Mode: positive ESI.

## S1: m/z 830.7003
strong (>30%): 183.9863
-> Best ion formula, uncertain: C48H97NO7P+. This scan alone may not settle the call. tR 85.8 min.

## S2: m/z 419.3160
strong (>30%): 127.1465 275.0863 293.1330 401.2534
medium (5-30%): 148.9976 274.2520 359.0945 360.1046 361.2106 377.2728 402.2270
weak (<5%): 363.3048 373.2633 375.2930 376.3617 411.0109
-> Best ion formula, uncertain: C26H43O4+. This scan alone may not settle the call. Some main peaks are unassigned, so the spectrum may be mixed. tR 85.7 min.

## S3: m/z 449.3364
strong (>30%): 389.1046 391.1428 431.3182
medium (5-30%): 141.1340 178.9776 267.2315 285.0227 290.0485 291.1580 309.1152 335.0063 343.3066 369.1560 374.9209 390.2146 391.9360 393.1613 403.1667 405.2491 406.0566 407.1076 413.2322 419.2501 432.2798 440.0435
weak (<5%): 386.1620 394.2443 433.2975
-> Best ion formula, uncertain: C26H45N2O4+. This scan alone may not settle the call. tR 84.9 min.

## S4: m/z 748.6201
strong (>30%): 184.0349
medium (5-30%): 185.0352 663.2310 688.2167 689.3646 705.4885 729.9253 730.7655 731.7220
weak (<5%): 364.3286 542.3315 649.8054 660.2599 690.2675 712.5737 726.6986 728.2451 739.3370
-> Best ion formula, uncertain: C42H87NO7P+. This scan alone may not settle the call. tR 84.8 min.

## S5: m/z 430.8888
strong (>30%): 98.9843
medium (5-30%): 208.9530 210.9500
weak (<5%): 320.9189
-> Reads as inorganic or metal-containing ion. tR 85.1 min.

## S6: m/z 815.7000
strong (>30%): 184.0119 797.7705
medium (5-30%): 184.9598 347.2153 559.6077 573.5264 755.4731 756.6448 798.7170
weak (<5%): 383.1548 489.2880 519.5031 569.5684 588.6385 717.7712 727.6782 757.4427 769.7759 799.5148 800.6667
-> Best ion formula, uncertain: C47H96N2O6P+. tR 85.7 min.

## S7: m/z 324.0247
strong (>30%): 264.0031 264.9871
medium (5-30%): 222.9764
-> Losses from the precursor: C2H4O2 to 264.0031. Ranked ion formulas (unconfirmed): C11H12NNaO7P+, score 0.14; C6H16NO10P2+, score 0.09. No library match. tR 84.5 min.

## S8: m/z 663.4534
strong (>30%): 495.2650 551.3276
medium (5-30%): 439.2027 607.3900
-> Likely Tris(2,4-di-tert-butylphenyl)phosphate, CC(C)(C)c1ccc(OP(=O)(Oc2ccc(C(C)(C)C)cc2C(C)(C)C)Oc2ccc(C(C)(C)C)cc2C(C)(C)C)c(C(C)(C)C)c1 (C42H63O4P, [M+H]+). tR 85.9 min.
Peak formulas, by exact mass: 439.2027 C26H32O4P+; 495.2650 C30H40O4P+; 551.3276 C34H48O4P+; 607.3900 C38H56O4P+ (C4H8 lost)
Structure candidates for C42H63O4P [M+H]+, most likely first: Tris(2,4-di-tert-butylphenyl)phosphate, CC(C)(C)c1ccc(OP(=O)(Oc2ccc(C(C)(C)C)cc2C(C)(C)C)Oc2ccc(C(C)(C)C)cc2C(C)(C)C)c(C(C)(C)C)c1 80%; tris(3,5-ditert-butylphenyl) phosphate, CC(C)(C)c1cc(OP(=O)(Oc2cc(C(C)(C)C)cc(C(C)(C)C)c2)Oc2cc(C(C)(C)C)cc(C(C)(C)C)c2)cc(C(C)(C)C)c1 4%; something else 16%

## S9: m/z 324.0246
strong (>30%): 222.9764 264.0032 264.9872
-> Losses from the precursor: C2H4O2 to 264.0032. Ranked ion formulas (unconfirmed): C11H12NNaO7P+, score 0.16; C6H16NO10P2+, score 0.11. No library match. tR 85.6 min.

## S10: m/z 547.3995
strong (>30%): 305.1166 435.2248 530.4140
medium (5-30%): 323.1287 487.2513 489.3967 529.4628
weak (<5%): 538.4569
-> Best ion formula, uncertain: C33H55O6+. This scan alone may not settle the call. Some main peaks are unassigned, so the spectrum may be mixed. tR 85.2 min.

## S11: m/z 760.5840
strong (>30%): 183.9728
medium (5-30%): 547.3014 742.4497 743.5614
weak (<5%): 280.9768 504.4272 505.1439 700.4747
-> Best ion formula, uncertain: C42H83NO8P+. This scan alone may not settle the call. Some main peaks are unassigned, so the spectrum may be mixed. tR 85.3 min.

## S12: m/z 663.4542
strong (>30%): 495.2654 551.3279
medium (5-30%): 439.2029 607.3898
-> Likely Tris(2,4-di-tert-butylphenyl)phosphate, CC(C)(C)c1ccc(OP(=O)(Oc2ccc(C(C)(C)C)cc2C(C)(C)C)Oc2ccc(C(C)(C)C)cc2C(C)(C)C)c(C(C)(C)C)c1 (C42H63O4P, [M+H]+). Class: Organic phosphoric acids and derivatives. tR 84.8 min.
Peak formulas, by exact mass: 439.2029 C26H32O4P+; 495.2654 C30H40O4P+; 551.3279 C34H48O4P+; 607.3898 C38H56O4P+ (C4H8 lost)
Structure candidates for C42H63O4P [M+H]+, most likely first: Tris(2,4-di-tert-butylphenyl)phosphate, CC(C)(C)c1ccc(OP(=O)(Oc2ccc(C(C)(C)C)cc2C(C)(C)C)Oc2ccc(C(C)(C)C)cc2C(C)(C)C)c(C(C)(C)C)c1 80%; tris(3,5-ditert-butylphenyl) phosphate, CC(C)(C)c1cc(OP(=O)(Oc2cc(C(C)(C)C)cc(C(C)(C)C)c2)Oc2cc(C(C)(C)C)cc(C(C)(C)C)c2)cc(C(C)(C)C)c1 4%; something else 16%

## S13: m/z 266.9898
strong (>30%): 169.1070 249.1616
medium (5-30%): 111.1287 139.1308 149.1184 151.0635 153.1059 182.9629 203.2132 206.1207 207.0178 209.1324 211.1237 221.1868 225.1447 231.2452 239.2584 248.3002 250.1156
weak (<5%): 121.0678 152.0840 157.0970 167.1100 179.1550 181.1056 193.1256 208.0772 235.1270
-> Reads as inorganic or metal-containing ion. This scan alone may not settle the call. tR 85.5 min.

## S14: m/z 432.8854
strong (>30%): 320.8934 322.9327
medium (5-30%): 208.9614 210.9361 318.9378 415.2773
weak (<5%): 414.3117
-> Reads as inorganic or metal-containing ion. This scan alone may not settle the call. tR 85.6 min.

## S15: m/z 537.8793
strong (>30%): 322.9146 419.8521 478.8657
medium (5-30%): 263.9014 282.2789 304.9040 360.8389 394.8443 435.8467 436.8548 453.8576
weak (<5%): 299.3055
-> Reads as inorganic or metal-containing ion. tR 85.5 min.

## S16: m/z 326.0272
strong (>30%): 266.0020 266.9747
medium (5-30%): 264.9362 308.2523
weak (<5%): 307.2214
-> Reads as inorganic or metal-containing ion. This scan alone may not settle the call. tR 84.6 min.

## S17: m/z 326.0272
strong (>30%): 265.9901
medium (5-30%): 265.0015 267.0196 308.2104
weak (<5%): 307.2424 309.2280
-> Reads as inorganic or metal-containing ion. This scan alone may not settle the call. tR 85.6 min.

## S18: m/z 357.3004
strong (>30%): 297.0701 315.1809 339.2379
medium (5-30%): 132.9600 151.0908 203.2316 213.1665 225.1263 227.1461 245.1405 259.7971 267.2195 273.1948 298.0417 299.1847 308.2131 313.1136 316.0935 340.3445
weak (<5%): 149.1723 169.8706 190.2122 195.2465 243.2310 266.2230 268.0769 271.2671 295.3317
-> Ion formula C21H41O4+; adduct and structure open. This scan alone may not settle the call. tR 85.3 min.

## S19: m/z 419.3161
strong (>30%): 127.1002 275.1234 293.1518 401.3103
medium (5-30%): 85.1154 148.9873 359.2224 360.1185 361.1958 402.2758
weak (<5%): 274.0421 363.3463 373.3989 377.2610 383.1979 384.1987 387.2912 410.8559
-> Best ion formula, uncertain: C26H43O4+. Some main peaks are unassigned, so the spectrum may be mixed. tR 84.6 min.

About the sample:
Sample origin: Homo sapiens
Mass spectrometer: LTQ Orbitrap Velos
Study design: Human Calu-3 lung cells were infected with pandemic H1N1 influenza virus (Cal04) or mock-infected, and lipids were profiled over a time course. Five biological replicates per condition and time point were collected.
This injection: extract: MPLEx chloroform/methanol, organic phase (lipids); method: lipidomics LC-MS/MS, positive mode, C18 column, LTQ Orbitrap Velos; treatment: pandemic H1N1 influenza virus (Cal04); time: 12 h; material: cultured lung cells, lipid extract; strain: Calu-3
Study: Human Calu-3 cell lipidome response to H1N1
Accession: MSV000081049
